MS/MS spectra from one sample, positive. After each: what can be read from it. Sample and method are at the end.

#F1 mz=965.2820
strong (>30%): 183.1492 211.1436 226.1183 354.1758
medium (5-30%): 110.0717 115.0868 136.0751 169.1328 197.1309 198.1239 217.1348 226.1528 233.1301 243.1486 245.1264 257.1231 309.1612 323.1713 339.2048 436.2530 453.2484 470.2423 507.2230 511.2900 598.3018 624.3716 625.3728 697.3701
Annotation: By mass alone: 115.0868 C5H11N2O+. No confident formula. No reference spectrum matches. Observed at 5.0 min.

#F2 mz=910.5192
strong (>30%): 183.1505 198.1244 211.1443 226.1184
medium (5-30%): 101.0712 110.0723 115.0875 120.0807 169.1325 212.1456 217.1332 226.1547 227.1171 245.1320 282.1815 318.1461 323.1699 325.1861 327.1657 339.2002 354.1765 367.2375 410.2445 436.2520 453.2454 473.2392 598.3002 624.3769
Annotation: By mass alone: 120.0807 C8H10N+, 101.0712 C4H9N2O+. Often a marker: 120.0807 (phenylalanine immonium); isomers are possible. No confident formula. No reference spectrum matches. Observed at 5.1 min.

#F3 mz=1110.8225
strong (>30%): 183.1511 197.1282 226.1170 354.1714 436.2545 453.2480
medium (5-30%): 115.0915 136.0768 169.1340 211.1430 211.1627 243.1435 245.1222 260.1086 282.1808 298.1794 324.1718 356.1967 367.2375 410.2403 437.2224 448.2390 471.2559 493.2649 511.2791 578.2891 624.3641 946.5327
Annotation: By mass alone: 169.1340 C9H17N2O+. No confident formula. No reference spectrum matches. Observed at 5.3 min.

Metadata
Source: Homo sapiens
MS platform: maXis
This injection: material: breast milk; method: positive ESI, C18 RP-UPLC, maXis Impact, 10 uL injection; clinical group: healthy; extract: methanol-water (4:1)
Repository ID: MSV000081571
